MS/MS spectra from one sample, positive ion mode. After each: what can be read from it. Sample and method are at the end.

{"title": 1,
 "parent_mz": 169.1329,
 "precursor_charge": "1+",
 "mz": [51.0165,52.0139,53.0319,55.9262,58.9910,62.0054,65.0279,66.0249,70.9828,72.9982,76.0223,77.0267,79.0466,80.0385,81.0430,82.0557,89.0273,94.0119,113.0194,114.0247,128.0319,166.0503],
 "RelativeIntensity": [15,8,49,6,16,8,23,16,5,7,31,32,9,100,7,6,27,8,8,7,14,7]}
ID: Ion formula probably C9H17N2O+. Another ion of the same compound would help confirm this. Some main peaks are unassigned, so the spectrum may be mixed. Elutes at 1.0 min.

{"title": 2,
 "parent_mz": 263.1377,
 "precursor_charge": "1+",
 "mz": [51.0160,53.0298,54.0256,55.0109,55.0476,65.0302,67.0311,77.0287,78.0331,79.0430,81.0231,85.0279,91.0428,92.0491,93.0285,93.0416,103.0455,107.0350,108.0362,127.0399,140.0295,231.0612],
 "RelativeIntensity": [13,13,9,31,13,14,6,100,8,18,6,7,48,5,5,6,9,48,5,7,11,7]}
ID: Ion formula C14H19N2O3+; adduct and structure open. This scan alone may not settle the call. Some main peaks are unassigned, so the spectrum may be mixed. Elutes at 1.0 min.

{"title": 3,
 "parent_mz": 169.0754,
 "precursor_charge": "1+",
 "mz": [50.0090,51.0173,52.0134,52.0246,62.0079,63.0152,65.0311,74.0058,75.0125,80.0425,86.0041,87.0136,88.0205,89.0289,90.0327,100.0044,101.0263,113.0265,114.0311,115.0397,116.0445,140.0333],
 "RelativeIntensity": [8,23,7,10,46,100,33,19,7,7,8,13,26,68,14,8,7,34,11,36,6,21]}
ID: Ion formula C11H9N2+; adduct and structure open. This scan alone may not settle the call. Some main peaks are unassigned, so the spectrum may be mixed. Elutes at 1.0 min.

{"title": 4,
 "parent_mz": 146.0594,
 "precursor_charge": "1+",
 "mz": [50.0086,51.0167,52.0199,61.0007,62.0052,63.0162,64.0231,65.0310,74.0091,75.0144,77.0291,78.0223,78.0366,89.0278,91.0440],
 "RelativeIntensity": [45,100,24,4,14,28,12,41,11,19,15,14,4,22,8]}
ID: Ion formula C9H8NO+; adduct and structure open. Some main peaks are unassigned, so the spectrum may be mixed. Elutes at 1.0 min.

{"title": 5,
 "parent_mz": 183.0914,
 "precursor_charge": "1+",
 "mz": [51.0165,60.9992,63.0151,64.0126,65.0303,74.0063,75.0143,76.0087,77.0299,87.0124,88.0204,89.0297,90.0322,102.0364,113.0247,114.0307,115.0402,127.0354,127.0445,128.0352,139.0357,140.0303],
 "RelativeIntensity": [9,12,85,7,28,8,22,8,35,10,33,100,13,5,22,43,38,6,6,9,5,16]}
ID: Ion formula probably C12H11N2+. This scan alone may not settle the call. Some main peaks are unassigned, so the spectrum may be mixed. Elutes at 1.1 min.

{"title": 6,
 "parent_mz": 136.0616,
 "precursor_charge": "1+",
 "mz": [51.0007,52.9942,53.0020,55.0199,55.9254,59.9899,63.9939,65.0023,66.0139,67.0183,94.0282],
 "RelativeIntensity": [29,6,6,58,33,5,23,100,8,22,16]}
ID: Ion formula probably C5H6N5+. Some main peaks are unassigned, so the spectrum may be mixed. Elutes at 1.1 min.

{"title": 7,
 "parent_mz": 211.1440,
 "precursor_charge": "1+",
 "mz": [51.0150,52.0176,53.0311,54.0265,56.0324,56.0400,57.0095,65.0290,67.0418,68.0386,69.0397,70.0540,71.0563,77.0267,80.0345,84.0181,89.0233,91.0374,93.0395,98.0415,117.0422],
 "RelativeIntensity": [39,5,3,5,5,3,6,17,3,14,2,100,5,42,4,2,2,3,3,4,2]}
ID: Ion formula probably C11H19N2O2+. This scan alone may not settle the call. Elutes at 1.1 min.

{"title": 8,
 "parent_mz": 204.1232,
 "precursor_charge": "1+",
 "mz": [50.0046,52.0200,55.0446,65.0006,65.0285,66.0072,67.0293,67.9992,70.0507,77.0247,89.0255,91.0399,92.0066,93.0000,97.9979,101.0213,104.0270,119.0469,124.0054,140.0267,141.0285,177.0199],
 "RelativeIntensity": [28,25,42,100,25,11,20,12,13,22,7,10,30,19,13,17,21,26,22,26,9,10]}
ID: Ion formula probably C10H14N5+. This scan alone may not settle the call. Some main peaks are unassigned, so the spectrum may be mixed. Elutes at 1.1 min.

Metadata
Organism or sample type: Antarctic bacteria
Mass spectrometer: Agilent QTOF
Study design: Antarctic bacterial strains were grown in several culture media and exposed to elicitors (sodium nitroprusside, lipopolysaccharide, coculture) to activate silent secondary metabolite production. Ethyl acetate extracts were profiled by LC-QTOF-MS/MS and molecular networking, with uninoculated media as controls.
Treatment: lipopolysaccharide (LPS)
Medium: M2
Study: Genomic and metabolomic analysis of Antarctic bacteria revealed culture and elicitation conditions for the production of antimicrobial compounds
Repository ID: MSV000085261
